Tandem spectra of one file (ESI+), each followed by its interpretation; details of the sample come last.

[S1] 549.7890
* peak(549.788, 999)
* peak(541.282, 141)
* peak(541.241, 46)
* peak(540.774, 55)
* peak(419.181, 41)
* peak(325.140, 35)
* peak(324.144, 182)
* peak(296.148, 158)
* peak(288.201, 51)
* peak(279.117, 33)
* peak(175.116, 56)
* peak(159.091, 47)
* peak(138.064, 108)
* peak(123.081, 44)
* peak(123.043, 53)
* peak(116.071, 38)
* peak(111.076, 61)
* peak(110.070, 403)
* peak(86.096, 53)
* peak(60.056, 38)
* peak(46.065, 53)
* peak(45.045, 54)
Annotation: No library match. No confident formula. By mass alone: 123.081 C8H11O+, 116.071 C5H10NO2+, 86.096 C5H12N+, 46.065 C2H8N+. RT 3036 s.

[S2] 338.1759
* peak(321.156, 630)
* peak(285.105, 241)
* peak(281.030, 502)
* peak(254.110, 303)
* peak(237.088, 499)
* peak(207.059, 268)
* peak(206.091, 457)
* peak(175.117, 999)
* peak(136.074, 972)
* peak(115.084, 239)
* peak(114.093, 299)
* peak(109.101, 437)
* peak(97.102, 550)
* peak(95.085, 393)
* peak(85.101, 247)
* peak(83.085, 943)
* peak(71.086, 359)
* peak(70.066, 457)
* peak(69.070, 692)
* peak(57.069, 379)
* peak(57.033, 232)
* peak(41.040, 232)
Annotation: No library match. No confident formula. By mass alone: 109.101 C8H13+, 97.102 C7H13+, 95.085 C7H11+, 85.101 C6H13+, 83.085 C6H11+, 71.086 C5H11+, 70.066 C4H8N+, 69.070 C5H9+, 57.069 C4H9+, 57.033 C3H5O+, 41.040 C3H5+. RT 3034 s.

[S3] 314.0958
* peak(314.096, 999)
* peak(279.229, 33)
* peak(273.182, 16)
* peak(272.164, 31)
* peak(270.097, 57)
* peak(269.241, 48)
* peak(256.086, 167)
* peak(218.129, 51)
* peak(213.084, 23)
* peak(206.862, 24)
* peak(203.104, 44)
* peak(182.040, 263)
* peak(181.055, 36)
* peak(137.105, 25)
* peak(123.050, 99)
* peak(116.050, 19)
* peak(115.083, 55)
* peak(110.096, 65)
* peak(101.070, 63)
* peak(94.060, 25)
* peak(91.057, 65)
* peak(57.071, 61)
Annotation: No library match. No confident formula. By mass alone: 116.050 C8H6N+, 110.096 C7H12N+, 101.070 C4H9N2O+, 57.071 C4H9+. RT 3252 s.

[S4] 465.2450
* peak(465.243, 999) "C21H33N6O6+ precursor"
* peak(448.213, 197)
* peak(447.223, 87)
* peak(432.085, 78)
* peak(383.000, 63)
* peak(351.207, 51) "C20H25N5O+•"
* peak(334.804, 128)
* peak(324.001, 113)
* peak(319.140, 109) "C15H19N4O4+ (C6H14N2O2 lost)"
* peak(294.177, 191) "C10H24N5O5+ (C11H9NO lost)"
* peak(172.074, 57)
* peak(157.096, 79)
* peak(153.094, 140)
* peak(147.112, 235) "C6H15N2O2+"
* peak(144.076, 63) "C5H10N3O2+"
* peak(143.085, 39) "C11H11+"
* peak(129.103, 84) "C6H13N2O+"
* peak(121.080, 116)
* peak(120.080, 237) "C8H10N+"
* peak(84.082, 135)
* peak(83.085, 69) "C6H11+"
* peak(45.043, 59)
Annotation: Best ion formula, uncertain: C21H33N6O6+. RT 3079 s.

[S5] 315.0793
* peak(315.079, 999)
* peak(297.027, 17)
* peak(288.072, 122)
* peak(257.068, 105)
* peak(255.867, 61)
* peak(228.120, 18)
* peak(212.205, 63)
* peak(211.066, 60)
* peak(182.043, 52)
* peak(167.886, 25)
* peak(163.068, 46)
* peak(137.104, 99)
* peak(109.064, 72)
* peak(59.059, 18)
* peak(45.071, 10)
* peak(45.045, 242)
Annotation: [M+Na]+ of C10H16N2O8, probably EDTA, O=C(O)CN(CCN(CC(=O)O)CC(=O)O)CC(=O)O. RT 3102 s.

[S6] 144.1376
* peak(144.139, 134) "C8H18NO+ precursor"
* peak(98.094, 316)
* peak(95.049, 350)
* peak(85.067, 384)
* peak(67.054, 999) "C5H7+ (C3H11NO lost)"
* peak(60.080, 263) "C3H10N+ (C5H8O lost)"
* peak(58.075, 345)
* peak(58.065, 376) "C3H8N+ (C5H10O lost)"
* peak(57.069, 792) "C4H9+ (C4H9NO lost)"
* peak(57.035, 227)
* peak(43.054, 57) "C3H7+ (C5H11NO lost)"
* peak(43.019, 181)
* peak(41.038, 31)
Annotation: Best ion formula, uncertain: C8H18NO+. This spectrum alone may not be enough to confirm it. RT 3026 s.

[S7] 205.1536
* peak(205.151, 146)
* peak(190.115, 124)
* peak(163.096, 160)
* peak(146.080, 195) "C6H12NO3+ (C3H9N lost)"
* peak(143.154, 516) "C8H19N2+ (CH2O3 lost)"
* peak(130.124, 674) "C7H16NO+ (C2H5NO2 lost)"
* peak(128.069, 999)
* peak(116.072, 682) "C5H10NO2+ (C4H11NO lost)"
* peak(115.122, 139) "C6H15N2+ (C3H6O3 lost)"
* peak(110.060, 209) "C6H8NO+ (C3H13NO2 lost)"
* peak(101.060, 128) "C5H9O2+ (C4H12N2O lost)"
* peak(100.076, 639) "C5H10NO+ (C4H11NO2 lost)"
* peak(84.043, 113)
* peak(83.048, 137) "C5H7O+ (C4H14N2O2 lost)"
* peak(82.064, 370) "C5H8N+ (C4H13NO3 lost)"
* peak(74.024, 111) "C2H4NO2+ (C7H17NO lost)"
* peak(72.082, 602) "C4H10N+ (C5H11NO3 lost)"
* peak(66.034, 113) "C4H4N+ (C5H17NO3 lost)"
* peak(60.082, 421)
* peak(56.049, 123) "C3H6N+ (C6H15NO3 lost)"
* peak(55.054, 110) "C4H7+ (C5H14N2O3 lost)"
* peak(44.050, 278) "C2H6N+ (C7H15NO3 lost)"
Annotation: Best ion formula, uncertain: C9H21N2O3+. RT 3120 s.

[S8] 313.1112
* peak(313.110, 999) "C10H18N4NaO6+ precursor"
* peak(269.120, 32) "C9H18N4NaO4+ (CO2 lost)"
* peak(255.104, 113)
* peak(252.112, 46)
* peak(251.107, 73)
* peak(230.141, 26)
* peak(223.114, 72)
* peak(209.100, 83)
* peak(182.040, 161) "C3H8N3O6+ (C7H10NNa lost)"
* peak(180.072, 33)
* peak(171.146, 23)
* peak(154.060, 40)
* peak(153.064, 15) "C5H10N2NaO2+ (C5H8N2O4 lost)"
* peak(152.041, 47)
* peak(141.067, 30)
* peak(140.976, 58)
* peak(135.117, 30)
* peak(130.050, 21) "C5H8NO3+ (C5H10N3NaO3 lost)"
* peak(129.091, 39) "C7H13O2+ (C3H5N4NaO4 lost)"
* peak(123.050, 16)
* peak(91.054, 60) "C7H7+"
* peak(80.948, 20)
Annotation: Best ion formula, uncertain: C10H18N4NaO6+. RT 3036 s.
Structure candidates for C10H18N4O6 [M+Na]+, most likely first: NC(=O)CN(CCN(CC(N)=O)CC(=O)O)CC(=O)O (33%); not listed (67%)

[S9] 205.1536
* peak(205.153, 113) "C9H21N2O3+ precursor"
* peak(149.024, 105)
* peak(146.080, 257) "C6H12NO3+ (C3H9N lost)"
* peak(143.155, 132) "C8H19N2+ (CH2O3 lost)"
* peak(130.122, 373) "C7H16NO+ (C2H5NO2 lost)"
* peak(128.070, 577) "C6H10NO2+ (C3H11NO lost)"
* peak(116.068, 164)
* peak(100.076, 999) "C5H10NO+ (C4H11NO2 lost)"
* peak(84.080, 59) "C5H10N+ (C4H11NO3 lost)"
* peak(83.049, 190) "C5H7O+ (C4H14N2O2 lost)"
* peak(82.066, 302) "C5H8N+ (C4H13NO3 lost)"
* peak(74.022, 121)
* peak(72.080, 122) "C4H10N+ (C5H11NO3 lost)"
* peak(71.047, 33)
* peak(60.081, 301) "C3H10N+ (C6H11NO3 lost)"
* peak(56.049, 47) "C3H6N+ (C6H15NO3 lost)"
Annotation: Best ion formula, uncertain: C9H21N2O3+. RT 3151 s.

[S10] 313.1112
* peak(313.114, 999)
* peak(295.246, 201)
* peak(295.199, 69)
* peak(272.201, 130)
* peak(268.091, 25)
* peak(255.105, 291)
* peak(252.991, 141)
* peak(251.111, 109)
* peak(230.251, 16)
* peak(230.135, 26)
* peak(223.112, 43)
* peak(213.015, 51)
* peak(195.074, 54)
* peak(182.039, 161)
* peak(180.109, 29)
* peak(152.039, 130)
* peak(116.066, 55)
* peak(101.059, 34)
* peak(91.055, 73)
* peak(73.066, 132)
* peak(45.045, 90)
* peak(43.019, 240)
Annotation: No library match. No confident formula. By mass alone: 91.055 C7H7+, 43.019 C2H3O+. RT 3230 s.

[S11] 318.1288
* peak(300.043, 117)
* peak(282.105, 230)
* peak(272.051, 427)
* peak(271.049, 286)
* peak(238.118, 572) "C11H16N3O3+ (CH4O4 lost)"
* peak(228.068, 134)
* peak(220.108, 174) "C11H14N3O2+ (CH6O5 lost)"
* peak(205.952, 126)
* peak(190.096, 999) "C10H12N3O+ (C2H8O6 lost)"
* peak(185.073, 144)
* peak(156.076, 433) "C6H10N3O2+ (C6H10O5 lost)"
* peak(124.087, 198) "C6H10N3+ (C6H10O7 lost)"
* peak(122.080, 220) "C4H12NO3+ (C8H8N2O4 lost)"
* peak(122.066, 166)
* peak(113.059, 129)
* peak(112.088, 251) "C5H10N3+"
* peak(110.072, 206) "C5H8N3+"
* peak(109.063, 153) "C5H7N3+•"
* peak(108.082, 202)
* peak(96.044, 171) "C5H6NO+"
* peak(88.074, 117)
* peak(56.050, 181) "C3H6N+"
Annotation: Best ion formula, uncertain: C12H20N3O7+. This scan alone may not settle the call. RT 3083 s.
Structure candidates for C12H19N3O7 [M+H]+, most likely first: <small>D</small>-Fructose-<small>L</small>-histidine, O=C(O)C(Cc1cnc[nH]1)NCC(=O)C(O)C(O)C(O)CO (24%); O=C(O)C(Cc1cnc[nH]1)NCC1(O)OCC(O)C(O)C1O (5%); N-(1-Deoxy-1-fructosyl)histidine, O=C(O)C(Cc1c[nH]cn1)NCC1(O)OC(CO)C(O)C1O (4%); not listed (67%)

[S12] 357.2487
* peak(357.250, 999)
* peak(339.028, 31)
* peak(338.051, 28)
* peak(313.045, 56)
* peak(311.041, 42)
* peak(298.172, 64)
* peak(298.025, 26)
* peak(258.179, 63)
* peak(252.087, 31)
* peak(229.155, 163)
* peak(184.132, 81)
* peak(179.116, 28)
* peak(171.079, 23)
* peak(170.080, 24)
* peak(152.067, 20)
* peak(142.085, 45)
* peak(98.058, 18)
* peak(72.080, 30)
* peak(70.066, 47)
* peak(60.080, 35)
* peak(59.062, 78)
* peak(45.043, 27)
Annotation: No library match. No confident formula. By mass alone: 72.080 C4H10N+, 70.066 C4H8N+, 60.080 C3H10N+. RT 3063 s.

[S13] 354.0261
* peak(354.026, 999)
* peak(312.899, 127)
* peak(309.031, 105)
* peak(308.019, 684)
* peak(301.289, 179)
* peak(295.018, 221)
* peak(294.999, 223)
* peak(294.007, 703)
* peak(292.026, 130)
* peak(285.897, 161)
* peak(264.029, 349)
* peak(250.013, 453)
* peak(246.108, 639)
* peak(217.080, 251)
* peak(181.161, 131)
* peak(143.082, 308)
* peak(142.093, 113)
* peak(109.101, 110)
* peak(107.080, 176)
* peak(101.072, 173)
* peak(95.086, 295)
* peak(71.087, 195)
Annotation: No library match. No confident formula. Losses from the precursor: CH2O2 to 308.019, C2H4O2 to 294.007. By mass alone: 109.101 C8H13+, 107.080 C3H11N2O2+, 101.072 C4H9N2O+, 95.086 C7H11+. RT 3270 s.

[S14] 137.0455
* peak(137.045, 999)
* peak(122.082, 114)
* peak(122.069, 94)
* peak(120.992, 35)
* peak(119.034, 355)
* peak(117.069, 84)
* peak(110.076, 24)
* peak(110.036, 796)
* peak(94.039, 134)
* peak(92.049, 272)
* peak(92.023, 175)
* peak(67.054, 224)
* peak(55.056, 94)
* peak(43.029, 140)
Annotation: Likely formula C5H4N4O ([M+H]+, ion C5H5N4O+). RT 3115 s.

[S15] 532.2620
* peak(532.262, 999) "C25H39N3NaO8+ precursor"
* peak(515.237, 46) "C25H36N2NaO8+ (NH3 lost)"
* peak(514.252, 18) "C25H37N3NaO7+ (H2O lost)"
* peak(497.227, 30)
* peak(491.251, 21) "C24H38NNaO8+•"
* peak(460.279, 11)
* peak(413.192, 32)
* peak(385.981, 46)
* peak(272.134, 47) "C9H22NO8+"
* peak(251.124, 13)
* peak(244.112, 31) "C18H14N+"
* peak(243.158, 26) "C13H23O4+"
* peak(235.163, 12) "C10H23N2O4+"
* peak(198.094, 31)
* peak(175.117, 41)
* peak(147.113, 127)
* peak(130.086, 149) "C6H12NO2+"
* peak(116.106, 12) "C6H14NO+"
* peak(112.085, 16) "C3H11N3Na+"
* peak(87.056, 27) "C3H7N2O+"
* peak(84.082, 49) "C5H10N+"
* peak(59.061, 53) "C2H7N2+"
Annotation: Best ion formula, uncertain: C25H39N3NaO8+. RT 3276 s.

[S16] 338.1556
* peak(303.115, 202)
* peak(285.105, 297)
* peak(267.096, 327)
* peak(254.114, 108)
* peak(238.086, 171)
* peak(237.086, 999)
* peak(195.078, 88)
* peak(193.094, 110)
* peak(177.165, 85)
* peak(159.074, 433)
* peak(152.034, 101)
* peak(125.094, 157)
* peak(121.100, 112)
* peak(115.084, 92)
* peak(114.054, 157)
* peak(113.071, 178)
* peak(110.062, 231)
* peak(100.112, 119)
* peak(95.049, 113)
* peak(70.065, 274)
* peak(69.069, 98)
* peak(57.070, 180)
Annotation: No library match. No confident formula. By mass alone: 113.071 C5H9N2O+, 100.112 C6H14N+, 70.065 C4H8N+, 69.069 C5H9+, 57.070 C4H9+. RT 3062 s.

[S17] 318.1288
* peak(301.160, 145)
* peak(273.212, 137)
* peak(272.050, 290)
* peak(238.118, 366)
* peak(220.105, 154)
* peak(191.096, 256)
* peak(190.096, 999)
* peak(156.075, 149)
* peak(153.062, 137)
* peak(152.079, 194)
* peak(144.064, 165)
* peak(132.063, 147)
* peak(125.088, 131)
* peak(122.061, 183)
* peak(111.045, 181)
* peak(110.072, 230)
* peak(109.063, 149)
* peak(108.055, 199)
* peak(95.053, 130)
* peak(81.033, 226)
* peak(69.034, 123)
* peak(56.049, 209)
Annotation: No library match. Formula candidates: C12H20N3O7+ (64% of fragment height). Losses from the precursor: C6H10O5 to 156.075. By mass alone: 122.061 C7H8NO+, 111.045 C6H7O2+, 56.049 C3H6N+. RT 3018 s.

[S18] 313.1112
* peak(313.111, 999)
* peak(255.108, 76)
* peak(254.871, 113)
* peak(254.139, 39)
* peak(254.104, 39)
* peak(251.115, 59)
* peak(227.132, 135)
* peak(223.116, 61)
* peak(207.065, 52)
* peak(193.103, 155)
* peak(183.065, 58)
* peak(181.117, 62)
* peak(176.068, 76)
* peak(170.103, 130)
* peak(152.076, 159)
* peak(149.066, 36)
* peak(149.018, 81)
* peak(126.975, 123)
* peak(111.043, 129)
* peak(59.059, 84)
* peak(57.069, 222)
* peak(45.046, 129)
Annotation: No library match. No confident formula. By mass alone: 170.103 C6H12N5O+, 59.059 C2H7N2+, 57.069 C4H9+. RT 3157 s.

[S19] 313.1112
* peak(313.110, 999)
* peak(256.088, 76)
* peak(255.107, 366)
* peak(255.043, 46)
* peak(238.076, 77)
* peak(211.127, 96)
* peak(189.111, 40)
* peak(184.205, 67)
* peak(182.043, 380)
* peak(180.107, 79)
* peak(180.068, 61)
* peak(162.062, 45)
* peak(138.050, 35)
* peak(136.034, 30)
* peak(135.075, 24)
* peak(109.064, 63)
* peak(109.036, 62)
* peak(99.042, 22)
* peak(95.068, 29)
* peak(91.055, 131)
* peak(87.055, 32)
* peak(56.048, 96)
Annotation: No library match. No confident formula. By mass alone: 91.055 C7H7+, 87.055 C3H7N2O+. RT 3280 s.

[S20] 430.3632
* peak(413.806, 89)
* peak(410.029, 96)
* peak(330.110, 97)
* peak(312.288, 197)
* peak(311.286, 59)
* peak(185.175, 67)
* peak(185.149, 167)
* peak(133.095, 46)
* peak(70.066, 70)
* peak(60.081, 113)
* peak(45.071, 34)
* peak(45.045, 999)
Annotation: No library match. Formula candidates: C23H48N3O4+ (47% of fragment height). By mass alone: 70.066 C4H8N+, 60.081 C3H10N+. RT 3327 s.

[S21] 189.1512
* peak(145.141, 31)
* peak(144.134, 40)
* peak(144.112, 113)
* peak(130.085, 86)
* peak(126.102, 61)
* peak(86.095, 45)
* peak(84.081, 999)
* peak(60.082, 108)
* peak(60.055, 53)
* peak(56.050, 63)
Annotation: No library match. No confident formula. RT 3049 s.

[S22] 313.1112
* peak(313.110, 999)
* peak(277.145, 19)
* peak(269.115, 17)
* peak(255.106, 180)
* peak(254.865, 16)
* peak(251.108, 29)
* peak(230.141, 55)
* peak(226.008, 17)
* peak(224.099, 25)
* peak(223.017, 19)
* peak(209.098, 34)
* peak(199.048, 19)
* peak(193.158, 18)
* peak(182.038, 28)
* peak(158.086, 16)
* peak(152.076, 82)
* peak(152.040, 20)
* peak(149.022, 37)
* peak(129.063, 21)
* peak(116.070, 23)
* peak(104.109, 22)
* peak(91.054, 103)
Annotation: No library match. No confident formula. By mass alone: 116.070 C5H10NO2+, 91.054 C7H7+. RT 3075 s.

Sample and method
Sample origin: Homo sapiens
Instrument: 6545 Q-TOF LC/MS
Title: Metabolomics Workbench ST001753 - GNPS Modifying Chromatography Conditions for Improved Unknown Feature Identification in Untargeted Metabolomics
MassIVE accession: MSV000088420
